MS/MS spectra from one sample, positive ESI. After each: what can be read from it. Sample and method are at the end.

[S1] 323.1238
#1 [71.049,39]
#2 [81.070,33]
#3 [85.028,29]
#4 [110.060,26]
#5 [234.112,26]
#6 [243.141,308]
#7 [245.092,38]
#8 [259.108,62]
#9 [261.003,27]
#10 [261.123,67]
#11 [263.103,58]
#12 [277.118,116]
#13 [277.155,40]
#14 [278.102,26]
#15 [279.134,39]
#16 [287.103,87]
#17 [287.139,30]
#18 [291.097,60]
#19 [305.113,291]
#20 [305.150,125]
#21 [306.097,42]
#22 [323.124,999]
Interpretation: Best ion formula, uncertain: C15H19N2O6+. (p = 0.67). Retention time: 114 s.
Annotated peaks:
m/z 323.124 C15H19N2O6+ precursor
m/z 306.097 C15H16NO6+ loss of NH3
m/z 305.113 C15H17N2O5+ loss of H2O
m/z 291.097 C14H15N2O5+ loss of CH4O
m/z 287.103 C15H15N2O4+ loss of 2 H2O
m/z 279.134 C14H19N2O4+ loss of CO2
m/z 278.102 C14H16NO5+ loss of CH3NO
m/z 277.118 C14H17N2O4+ loss of CH2O2
m/z 263.103 C13H15N2O4+ loss of C2H4O2
m/z 261.123 C14H17N2O3+ loss of CH2O3
m/z 259.108 C14H15N2O3+ loss of CH2O2 + H2O
m/z 245.092 C13H13N2O3+ loss of C2H6O3
m/z 234.112 C13H16NO3+ loss of C2H3NO3
m/z 110.060 C6H8NO+
m/z 85.028 C4H5O2+
m/z 81.070 C6H9+
m/z 71.049 C4H7O+

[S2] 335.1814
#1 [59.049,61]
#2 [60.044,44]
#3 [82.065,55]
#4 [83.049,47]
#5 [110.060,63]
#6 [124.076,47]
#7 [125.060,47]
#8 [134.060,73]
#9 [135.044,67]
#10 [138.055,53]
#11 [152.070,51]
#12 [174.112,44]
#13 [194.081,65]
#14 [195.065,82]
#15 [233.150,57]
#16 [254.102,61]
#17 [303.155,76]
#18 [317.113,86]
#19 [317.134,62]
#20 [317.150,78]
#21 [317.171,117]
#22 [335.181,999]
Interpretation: Best ion formula, uncertain: C14H27N2O7+. This ion alone may not settle the call. (p = 0.65). Retention time: 79 s.
Annotated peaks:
m/z 335.181 C14H27N2O7+ precursor
m/z 317.171 C14H25N2O6+ loss of H2O
m/z 303.155 C13H23N2O6+ loss of CH4O
m/z 254.102 C12H16NO5+ loss of C2H11NO2
m/z 233.150 C10H21N2O4+
m/z 174.112 C8H16NO3+
m/z 152.070 C8H10NO2+
m/z 138.055 C7H8NO2+
m/z 135.044 C8H7O2+
m/z 134.060 C8H8NO+
m/z 125.060 C7H9O2+
m/z 124.076 C7H10NO+
m/z 110.060 C6H8NO+
m/z 83.049 C5H7O+
m/z 82.065 C5H8N+
m/z 60.044 C2H6NO+
m/z 59.049 C3H7O+

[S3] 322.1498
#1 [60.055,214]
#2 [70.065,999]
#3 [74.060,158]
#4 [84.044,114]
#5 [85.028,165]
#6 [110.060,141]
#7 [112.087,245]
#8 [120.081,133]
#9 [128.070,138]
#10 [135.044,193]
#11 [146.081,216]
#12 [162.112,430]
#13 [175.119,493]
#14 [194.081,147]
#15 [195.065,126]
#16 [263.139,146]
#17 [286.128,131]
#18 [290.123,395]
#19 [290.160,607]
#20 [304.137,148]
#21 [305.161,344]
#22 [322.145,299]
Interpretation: Neutral losses: CH4O to 290.123, 2 H2O to 286.128. By mass alone: 162.112 C7H16NO3+, 146.081 C6H12NO3+, 128.070 C6H10NO2+, 120.081 C8H10N+, 112.087 C5H10N3+, 110.060 C6H8NO+, 85.028 C4H5O2+, 84.044 C4H6NO+, 74.060 C3H8NO+, 70.065 C4H8N+. Commonly read as 70.065 (proline immonium), though other structures fit. Retention time: 78 s.

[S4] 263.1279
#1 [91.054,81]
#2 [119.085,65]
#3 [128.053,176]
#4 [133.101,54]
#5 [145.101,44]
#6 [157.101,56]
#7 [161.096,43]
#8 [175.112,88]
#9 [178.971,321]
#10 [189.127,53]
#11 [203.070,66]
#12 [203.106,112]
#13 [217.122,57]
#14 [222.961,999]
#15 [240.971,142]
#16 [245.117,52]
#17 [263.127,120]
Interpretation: Composition C15H19O4+; not identified further. Some main peaks are unassigned, so the spectrum may be mixed. Retention time: 27 s.

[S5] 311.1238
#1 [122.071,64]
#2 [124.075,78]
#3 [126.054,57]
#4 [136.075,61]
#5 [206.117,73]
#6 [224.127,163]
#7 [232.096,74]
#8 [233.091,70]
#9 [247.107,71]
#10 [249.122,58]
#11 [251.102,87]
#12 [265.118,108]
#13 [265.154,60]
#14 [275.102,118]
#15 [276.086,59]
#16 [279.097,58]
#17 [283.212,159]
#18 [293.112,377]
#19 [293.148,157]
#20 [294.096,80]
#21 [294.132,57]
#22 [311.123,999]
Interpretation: C14H19N2O6+; most likely C14H18N2O6 as [M+H]+. No structure assigned. (p = 0.83). Retention time: 109 s.
Annotated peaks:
m/z 311.123 C14H19N2O6+ precursor
m/z 293.112 C14H17N2O5+ loss of H2O
m/z 279.097 C13H15N2O5+ loss of CH4O
m/z 276.086 C14H14NO5+ loss of H2O + NH3
m/z 275.102 C14H15N2O4+ loss of 2 H2O
m/z 265.118 C13H17N2O4+ loss of CH2O2
m/z 251.102 C12H15N2O4+ loss of C2H4O2
m/z 249.122 C13H17N2O3+ loss of CH2O3
m/z 247.107 C13H15N2O3+ loss of CH2O2 + H2O
m/z 233.091 C12H13N2O3+ loss of C2H6O3
m/z 232.096 C13H14NO3+ loss of CH5NO3
m/z 224.127 C12H18NO3+ loss of C2HNO3
m/z 206.117 C12H16NO2+
m/z 136.075 C8H10NO+
m/z 126.054 C6H8NO2+
m/z 124.075 C7H10NO+
Structure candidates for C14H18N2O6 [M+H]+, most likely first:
O=C(O)CCCCN=CC=C1C=C(C(=O)O)NC(C(=O)O)C1 (42%)
NC(=O)CCC(NC(Cc1ccc(O)cc1)C(=O)O)C(=O)O (19%)
Valine-betaxanthin, CC(C)C(N=CC=C1C=C(C(=O)O)NC(C(=O)O)C1)C(=O)O (4%)
O=C(O)CC12OC3C=CCCCNC3C1C(=O)NC2C(=O)O (4%)
other (31%)

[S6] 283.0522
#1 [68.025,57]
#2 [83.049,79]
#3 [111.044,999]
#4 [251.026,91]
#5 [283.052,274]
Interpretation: Ranked ion formulas (unconfirmed): C17H12ClO2+ (84% of fragment height). Assuming C17H12ClO2+: fragments: 251.026 C16H8ClO+, 111.044 C6H7O2+, 83.049 C5H7O+. Retention time: 74 s.

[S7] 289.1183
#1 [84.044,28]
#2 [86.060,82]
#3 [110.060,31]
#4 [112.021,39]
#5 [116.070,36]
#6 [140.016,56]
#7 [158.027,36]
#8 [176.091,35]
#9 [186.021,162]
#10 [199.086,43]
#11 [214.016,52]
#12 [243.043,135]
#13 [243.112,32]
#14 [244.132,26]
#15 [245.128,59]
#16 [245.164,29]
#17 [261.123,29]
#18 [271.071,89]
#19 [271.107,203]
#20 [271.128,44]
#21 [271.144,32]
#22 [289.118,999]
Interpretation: C15H17N2O4+; most likely C15H16N2O4 as [M+H]+. No structure assigned. Retention time: 112 s.

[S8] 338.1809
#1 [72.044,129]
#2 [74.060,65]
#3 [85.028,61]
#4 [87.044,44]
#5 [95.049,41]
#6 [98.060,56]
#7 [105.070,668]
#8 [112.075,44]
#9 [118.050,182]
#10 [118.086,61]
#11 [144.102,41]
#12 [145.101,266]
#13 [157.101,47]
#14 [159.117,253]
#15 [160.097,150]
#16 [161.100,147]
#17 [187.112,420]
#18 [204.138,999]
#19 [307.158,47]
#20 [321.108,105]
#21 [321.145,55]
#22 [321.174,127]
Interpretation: C14H28NO8+; most likely C14H27NO8 as [M+H]+. No structure assigned. Likely class: Organooxygen compounds. A better scan would help confirm this. (p = 0.92). Retention time: 77 s.
Annotated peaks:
m/z 204.138 C13H18NO+
m/z 187.112 C13H15O+
m/z 160.097 C7H14NO3+
m/z 159.117 C12H15+
m/z 157.101 C12H13+
m/z 145.101 C11H13+
m/z 144.102 C7H14NO2+
m/z 118.086 C5H12NO2+
m/z 118.050 C4H8NO3+
m/z 112.075 C6H10NO+
m/z 105.070 C8H9+
m/z 98.060 C5H8NO+
m/z 95.049 C6H7O+
m/z 87.044 C4H7O2+
m/z 85.028 C4H5O2+
m/z 74.060 C3H8NO+
m/z 72.044 C3H6NO+

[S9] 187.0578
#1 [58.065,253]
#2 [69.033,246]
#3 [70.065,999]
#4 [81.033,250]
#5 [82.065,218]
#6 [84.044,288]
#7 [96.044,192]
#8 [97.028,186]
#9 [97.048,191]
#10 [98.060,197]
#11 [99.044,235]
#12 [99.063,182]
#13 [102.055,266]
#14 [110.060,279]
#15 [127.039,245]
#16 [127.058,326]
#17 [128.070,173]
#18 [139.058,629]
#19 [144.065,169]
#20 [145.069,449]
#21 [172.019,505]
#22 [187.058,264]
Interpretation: By mass alone: 110.060 C6H8NO+, 96.044 C5H6NO+, 84.044 C4H6NO+, 82.065 C5H8N+. Commonly read as 84.044 (glutamate or glutamine fragment), though other structures fit. Retention time: 58 s.

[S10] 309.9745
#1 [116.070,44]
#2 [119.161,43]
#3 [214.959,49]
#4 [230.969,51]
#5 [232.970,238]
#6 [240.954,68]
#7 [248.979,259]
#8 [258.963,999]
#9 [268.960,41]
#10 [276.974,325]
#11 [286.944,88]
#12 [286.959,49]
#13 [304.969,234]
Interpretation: Likely inorganic or metal-containing ion. (p = 0.80). Retention time: 32 s.

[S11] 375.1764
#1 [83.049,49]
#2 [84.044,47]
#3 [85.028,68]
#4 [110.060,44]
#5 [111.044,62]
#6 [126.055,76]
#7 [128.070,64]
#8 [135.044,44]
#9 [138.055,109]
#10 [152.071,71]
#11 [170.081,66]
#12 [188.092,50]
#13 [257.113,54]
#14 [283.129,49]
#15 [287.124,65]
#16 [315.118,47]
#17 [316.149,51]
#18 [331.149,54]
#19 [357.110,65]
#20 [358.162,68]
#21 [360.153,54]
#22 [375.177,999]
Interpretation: Best ion formula, uncertain: C16H27N2O8+. A better scan would help confirm this. (p = 0.87). Retention time: 45 s.
Annotated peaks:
m/z 375.177 C16H27N2O8+ precursor
m/z 360.153 C15H24N2O8+•
m/z 331.149 C14H23N2O7+ loss of C2H4O
m/z 315.118 C13H19N2O7+ loss of C3H8O
m/z 283.129 C13H19N2O5+ loss of C3H8O3
m/z 257.113 C11H17N2O5+
m/z 188.092 C8H14NO4+
m/z 170.081 C8H12NO3+
m/z 152.071 C8H10NO2+
m/z 138.055 C7H8NO2+
m/z 135.044 C8H7O2+
m/z 128.070 C6H10NO2+
m/z 126.055 C6H8NO2+
m/z 111.044 C6H7O2+
m/z 110.060 C6H8NO+
m/z 85.028 C4H5O2+
m/z 84.044 C4H6NO+
m/z 83.049 C5H7O+

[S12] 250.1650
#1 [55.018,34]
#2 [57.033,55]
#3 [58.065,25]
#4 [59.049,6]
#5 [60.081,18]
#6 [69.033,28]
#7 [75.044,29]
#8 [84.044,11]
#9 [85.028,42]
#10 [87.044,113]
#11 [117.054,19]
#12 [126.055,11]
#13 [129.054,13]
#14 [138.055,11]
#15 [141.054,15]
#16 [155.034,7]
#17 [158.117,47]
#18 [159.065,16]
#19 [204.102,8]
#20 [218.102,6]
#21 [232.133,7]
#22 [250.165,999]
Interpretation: C11H24NO5+; most likely C11H24NO5 as [M]+. No structure assigned. (p = 0.71). Retention time: 42 s.
Annotated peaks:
m/z 250.165 C11H24NO5+ precursor
m/z 158.117 C8H16NO2+ loss of C3H8O3
m/z 129.054 C6H9O3+
m/z 126.055 C6H8NO2+
m/z 117.054 C5H9O3+
m/z 87.044 C4H7O2+
m/z 85.028 C4H5O2+
m/z 84.044 C4H6NO+
m/z 75.044 C3H7O2+
m/z 69.033 C4H5O+
m/z 60.081 C3H10N+
m/z 59.049 C3H7O+
m/z 58.065 C3H8N+
m/z 57.033 C3H5O+
m/z 55.018 C3H3O+

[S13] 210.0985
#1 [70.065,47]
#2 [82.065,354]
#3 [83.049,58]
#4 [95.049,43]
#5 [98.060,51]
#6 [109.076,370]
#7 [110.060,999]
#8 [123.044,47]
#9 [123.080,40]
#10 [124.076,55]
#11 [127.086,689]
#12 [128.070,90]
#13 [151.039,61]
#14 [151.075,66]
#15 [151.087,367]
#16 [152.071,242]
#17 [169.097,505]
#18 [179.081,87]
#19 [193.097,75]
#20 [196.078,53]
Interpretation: C8H12N5O2+; most likely C8H11N5O2 as [M+H]+. No structure assigned. A better scan would help confirm this. (p = 0.90). Retention time: 102 s.
Annotated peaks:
m/z 128.070 C6H10NO2+ loss of C2H2N4
m/z 127.086 C6H11N2O+ loss of C2HN3O
m/z 110.060 C6H8NO+
m/z 109.076 C6H9N2+
m/z 98.060 C5H8NO+
m/z 83.049 C5H7O+
m/z 82.065 C5H8N+
m/z 70.065 C4H8N+
Structure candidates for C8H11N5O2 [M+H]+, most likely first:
8-hydroxy-6-imino-1,3,9-trimethylpurin-2-one, Cn1c(=N)c2nc(O)n(C)c2n(C)c1=O (7%)
2-amino-6-methoxy-7,9-dimethylpurin-8-one, COc1nc(N)nc2c1n(C)c(=O)n2C (6%)
8-Aminocaffeine, Cn1c(=O)c2c(nc(N)n2C)n(C)c1=O (3%)
other (84%)

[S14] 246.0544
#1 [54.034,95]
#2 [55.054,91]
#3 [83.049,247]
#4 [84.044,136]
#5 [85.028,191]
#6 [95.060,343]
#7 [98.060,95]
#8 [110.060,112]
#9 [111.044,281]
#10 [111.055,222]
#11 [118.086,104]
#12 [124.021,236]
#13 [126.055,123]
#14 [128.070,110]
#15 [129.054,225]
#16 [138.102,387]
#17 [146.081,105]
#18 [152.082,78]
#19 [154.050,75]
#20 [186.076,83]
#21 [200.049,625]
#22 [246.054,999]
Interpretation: Composition C8H12N3O4S+; not identified further. A better scan would help confirm this. (p = 0.91). Retention time: 105 s.
Annotated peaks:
m/z 246.054 C8H12N3O4S+ precursor
m/z 200.049 C7H10N3O2S+ loss of CH2O2
m/z 186.076 C8H12NO4+ loss of N2S
m/z 154.050 C7H8NO3+ loss of CH4N2OS
m/z 152.082 C7H10N3O+ loss of CH2O3S
m/z 146.081 C6H12NO3+ loss of C2N2OS
m/z 138.102 C7H12N3+
m/z 129.054 C6H9O3+
m/z 128.070 C6H10NO2+
m/z 126.055 C6H8NO2+
m/z 124.021 C6H6NS+
m/z 118.086 C5H12NO2+
m/z 111.055 C5H7N2O+
m/z 111.044 C6H7O2+
m/z 110.060 C6H8NO+
m/z 98.060 C5H8NO+
m/z 95.060 C5H7N2+
m/z 85.028 C4H5O2+
m/z 84.044 C4H6NO+
m/z 83.049 C5H7O+
m/z 55.054 C4H7+
m/z 54.034 C3H4N+

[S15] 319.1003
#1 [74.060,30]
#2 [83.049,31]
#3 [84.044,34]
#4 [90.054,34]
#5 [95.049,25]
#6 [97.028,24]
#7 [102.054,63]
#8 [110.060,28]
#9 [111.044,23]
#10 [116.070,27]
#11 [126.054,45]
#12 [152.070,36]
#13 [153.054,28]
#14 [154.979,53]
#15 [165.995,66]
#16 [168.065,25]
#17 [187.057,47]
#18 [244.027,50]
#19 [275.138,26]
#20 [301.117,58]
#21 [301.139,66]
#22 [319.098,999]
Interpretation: Composition C11H20NaO9+; not identified further. This ion alone may not settle the call. Retention time: 85 s.

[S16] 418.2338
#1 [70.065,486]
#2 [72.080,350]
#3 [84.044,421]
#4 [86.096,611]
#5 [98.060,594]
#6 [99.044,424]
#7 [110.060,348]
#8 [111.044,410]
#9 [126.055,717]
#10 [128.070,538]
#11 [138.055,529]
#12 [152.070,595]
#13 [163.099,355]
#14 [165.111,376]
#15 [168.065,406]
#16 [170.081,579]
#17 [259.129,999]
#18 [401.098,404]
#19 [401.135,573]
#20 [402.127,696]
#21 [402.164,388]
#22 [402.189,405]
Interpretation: By mass alone: 170.081 C8H12NO3+, 168.065 C8H10NO3+, 152.070 C8H10NO2+, 138.055 C7H8NO2+, 128.070 C6H10NO2+, 126.055 C6H8NO2+, 111.044 C6H7O2+, 110.060 C6H8NO+, 99.044 C5H7O2+, 98.060 C5H8NO+, 86.096 C5H12N+, 84.044 C4H6NO+, 72.080 C4H10N+, 70.065 C4H8N+. Commonly read as 86.096 (leucine or isoleucine immonium), 84.044 (glutamate or glutamine fragment), 70.065 (proline immonium), though other structures fit. Retention time: 106 s.

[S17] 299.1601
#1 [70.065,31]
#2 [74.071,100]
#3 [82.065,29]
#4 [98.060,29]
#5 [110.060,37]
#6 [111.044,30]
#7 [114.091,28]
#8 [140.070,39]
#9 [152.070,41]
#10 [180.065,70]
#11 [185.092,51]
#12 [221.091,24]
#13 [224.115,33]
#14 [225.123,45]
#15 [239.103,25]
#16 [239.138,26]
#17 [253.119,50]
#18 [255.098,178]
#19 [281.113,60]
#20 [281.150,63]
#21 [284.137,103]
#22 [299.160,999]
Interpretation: Best ion formula, uncertain: C14H23N2O5+. (p = 0.77). Retention time: 104 s.
Annotated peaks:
m/z 299.160 C14H23N2O5+ precursor
m/z 284.137 C13H20N2O5+•
m/z 281.150 C14H21N2O4+ loss of H2O
m/z 255.098 C11H15N2O5+ loss of C3H8
m/z 253.119 C12H17N2O4+ loss of C2H6O
m/z 239.138 C12H19N2O3+ loss of C2H4O2
m/z 239.103 C11H15N2O4+ loss of C3H8O
m/z 225.123 C11H17N2O3+ loss of C3H6O2
m/z 224.115 C11H16N2O3+•
m/z 221.091 C11H13N2O3+ loss of C3H10O2
m/z 185.092 C8H13N2O3+
m/z 180.065 C9H10NO3+
m/z 152.070 C8H10NO2+
m/z 140.070 C7H10NO2+
m/z 114.091 C6H12NO+
m/z 111.044 C6H7O2+
m/z 110.060 C6H8NO+
m/z 98.060 C5H8NO+
m/z 82.065 C5H8N+
m/z 70.065 C4H8N+

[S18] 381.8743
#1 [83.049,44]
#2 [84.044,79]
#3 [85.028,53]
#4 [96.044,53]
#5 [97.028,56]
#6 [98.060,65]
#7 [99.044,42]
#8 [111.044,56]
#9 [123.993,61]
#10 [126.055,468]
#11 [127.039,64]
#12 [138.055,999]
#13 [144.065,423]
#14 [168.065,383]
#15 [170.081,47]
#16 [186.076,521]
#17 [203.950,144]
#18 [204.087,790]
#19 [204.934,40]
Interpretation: By mass alone: 168.065 C8H10NO3+, 144.065 C6H10NO3+, 138.055 C7H8NO2+, 127.039 C6H7O3+, 126.055 C6H8NO2+, 111.044 C6H7O2+, 98.060 C5H8NO+, 97.028 C5H5O2+, 96.044 C5H6NO+, 85.028 C4H5O2+, 84.044 C4H6NO+. Retention time: 50 s.

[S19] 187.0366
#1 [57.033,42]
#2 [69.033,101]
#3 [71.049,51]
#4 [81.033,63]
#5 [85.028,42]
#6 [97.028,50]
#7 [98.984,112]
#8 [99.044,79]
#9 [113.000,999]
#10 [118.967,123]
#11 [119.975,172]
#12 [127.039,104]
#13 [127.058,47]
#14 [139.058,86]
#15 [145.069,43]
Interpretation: C4H12O6P+; most likely C4H11O6P as [M+H]+. No structure assigned. (p = 0.86). Retention time: 49 s.
Annotated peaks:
m/z 113.000 CH6O4P+ loss of C3H6O2
m/z 98.984 H4O4P+ loss of C4H8O2
m/z 85.028 C4H5O2+
m/z 71.049 C4H7O+
m/z 69.033 C4H5O+
m/z 57.033 C3H5O+
Structure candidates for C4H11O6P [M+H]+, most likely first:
2,3-dihydroxypropyl methyl hydrogen phosphate, COP(=O)(O)OCC(O)CO (13%)
1,3-dihydroxypropan-2-yl methyl hydrogen phosphate, COP(=O)(O)OC(CO)CO (6%)
other (81%)

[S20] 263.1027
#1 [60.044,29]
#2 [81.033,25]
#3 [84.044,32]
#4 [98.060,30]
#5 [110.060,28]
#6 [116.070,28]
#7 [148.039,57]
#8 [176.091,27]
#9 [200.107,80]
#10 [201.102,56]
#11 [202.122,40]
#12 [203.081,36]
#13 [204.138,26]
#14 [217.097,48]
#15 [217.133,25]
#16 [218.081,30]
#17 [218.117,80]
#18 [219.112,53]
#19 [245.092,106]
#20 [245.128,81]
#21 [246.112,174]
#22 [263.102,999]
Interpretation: Composition C13H15N2O4+; not identified further. A better scan would help confirm this. (p = 0.97). Retention time: 99 s.
Annotated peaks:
m/z 263.102 C13H15N2O4+ precursor
m/z 245.092 C13H13N2O3+ loss of H2O
m/z 219.112 C12H15N2O2+ loss of CO2
m/z 218.081 C12H12NO3+ loss of CH3NO
m/z 217.097 C12H13N2O2+ loss of CH2O2
m/z 203.081 C11H11N2O2+ loss of C2H4O2
m/z 201.102 C12H13N2O+ loss of CH2O3
m/z 148.039 C8H6NO2+
m/z 116.070 C5H10NO2+
m/z 110.060 C6H8NO+
m/z 98.060 C5H8NO+
m/z 84.044 C4H6NO+
m/z 81.033 C5H5O+
m/z 60.044 C2H6NO+

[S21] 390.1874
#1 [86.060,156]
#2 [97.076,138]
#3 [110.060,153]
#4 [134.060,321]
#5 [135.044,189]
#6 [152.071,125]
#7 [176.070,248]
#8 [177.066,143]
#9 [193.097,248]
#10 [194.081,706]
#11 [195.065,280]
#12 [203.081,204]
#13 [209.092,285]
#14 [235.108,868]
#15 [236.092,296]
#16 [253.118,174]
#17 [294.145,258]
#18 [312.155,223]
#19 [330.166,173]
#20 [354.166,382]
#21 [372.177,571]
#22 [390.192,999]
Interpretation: Neutral losses: H2O to 372.177, 2 H2O to 354.166, C2H4O2 to 330.166. By mass alone: 152.071 C8H10NO2+, 110.060 C6H8NO+, 97.076 C5H9N2+, 86.060 C4H8NO+. Retention time: 81 s.

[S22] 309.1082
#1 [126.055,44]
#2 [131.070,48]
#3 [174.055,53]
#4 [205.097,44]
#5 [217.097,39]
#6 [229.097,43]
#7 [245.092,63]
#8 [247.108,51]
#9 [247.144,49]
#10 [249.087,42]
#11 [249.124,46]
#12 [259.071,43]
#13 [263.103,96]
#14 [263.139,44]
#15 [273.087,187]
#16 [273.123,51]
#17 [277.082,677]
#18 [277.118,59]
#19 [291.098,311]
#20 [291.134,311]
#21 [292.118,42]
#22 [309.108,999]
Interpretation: C14H17N2O6+; most likely C14H16N2O6 as [M+H]+. No structure assigned. (p = 0.83). Retention time: 99 s.
Annotated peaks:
m/z 309.108 C14H17N2O6+ precursor
m/z 291.098 C14H15N2O5+ loss of H2O
m/z 277.082 C13H13N2O5+ loss of CH4O
m/z 273.087 C14H13N2O4+ loss of 2 H2O
m/z 263.103 C13H15N2O4+ loss of CH2O2
m/z 259.071 C13H11N2O4+ loss of CH6O2
m/z 249.087 C12H13N2O4+ loss of C2H4O2
m/z 247.108 C13H15N2O3+ loss of CH2O3
m/z 245.092 C13H13N2O3+ loss of CH2O2 + H2O
m/z 229.097 C13H13N2O2+ loss of CH4O4
m/z 217.097 C12H13N2O2+ loss of C2H4O4
m/z 205.097 C11H13N2O2+
m/z 174.055 C10H8NO2+
m/z 131.070 C6H11O3+
m/z 126.055 C6H8NO2+
Structure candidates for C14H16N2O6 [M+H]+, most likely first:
Indicaxanthin, O=C([O-])C1=CC(=CC=[N+]2CCCC2C(=O)O)CC(C(=O)O)N1 (40%)
other (60%)

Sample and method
Instrument: Orbitrap Fusion Lumos
Run details: method: positive mode, MS2, Orbitrap Fusion Lumos; material: marine dissolved organic matter
Study: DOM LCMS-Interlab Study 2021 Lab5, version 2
